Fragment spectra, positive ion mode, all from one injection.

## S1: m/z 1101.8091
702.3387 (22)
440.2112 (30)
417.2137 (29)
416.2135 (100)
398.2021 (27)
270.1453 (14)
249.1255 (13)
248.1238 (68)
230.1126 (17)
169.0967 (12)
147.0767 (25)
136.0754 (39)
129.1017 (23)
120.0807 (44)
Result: Fragments with one fitting formula: 147.0767 C5H11N2O3+, 120.0807 C8H10N+. Possible markers: 120.0807 (phenylalanine immonium). tR 5.8 min.

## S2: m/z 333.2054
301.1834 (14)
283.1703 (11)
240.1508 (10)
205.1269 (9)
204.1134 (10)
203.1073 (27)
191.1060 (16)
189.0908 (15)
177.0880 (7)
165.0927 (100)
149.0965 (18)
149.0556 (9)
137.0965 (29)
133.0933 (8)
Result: Likely formula C20H28O4 ([M+H]+, ion C20H29O4+). tR 5.9 min.

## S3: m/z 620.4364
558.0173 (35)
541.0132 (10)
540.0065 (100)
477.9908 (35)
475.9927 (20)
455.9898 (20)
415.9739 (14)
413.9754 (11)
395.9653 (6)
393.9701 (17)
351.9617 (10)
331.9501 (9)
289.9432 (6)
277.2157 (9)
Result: Best ion formula, uncertain: C32H62NO10+. This spectrum alone may not be enough to confirm it. Some main peaks are unassigned, so the spectrum may be mixed. tR 6.6 min.

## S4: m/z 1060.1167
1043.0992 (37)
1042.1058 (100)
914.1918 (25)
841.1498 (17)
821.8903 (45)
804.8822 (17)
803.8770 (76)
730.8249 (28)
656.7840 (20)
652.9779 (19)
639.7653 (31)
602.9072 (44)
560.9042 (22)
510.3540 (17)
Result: Mass differences fit H2O to 1042.1058. tR 6.9 min.

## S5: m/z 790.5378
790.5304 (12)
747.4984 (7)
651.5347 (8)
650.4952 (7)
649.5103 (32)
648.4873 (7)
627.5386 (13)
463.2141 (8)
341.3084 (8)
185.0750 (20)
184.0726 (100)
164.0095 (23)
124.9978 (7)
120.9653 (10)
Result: Best ion formula, uncertain: C45H77NO8P+. Estimated probability 0.71. tR 10.1 min.
Annotated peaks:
- 790.5304 = C45H77NO8P+ precursor
- 747.4984 = C43H72O8P+ loss of C2H5N
- 651.5347 = C43H71O4+
- 184.0726 = C5H15NO4P+

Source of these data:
Species: Homo sapiens
Acquired on: maXis
Sample: material: plasma
Dataset: S aureus infection biomarkers
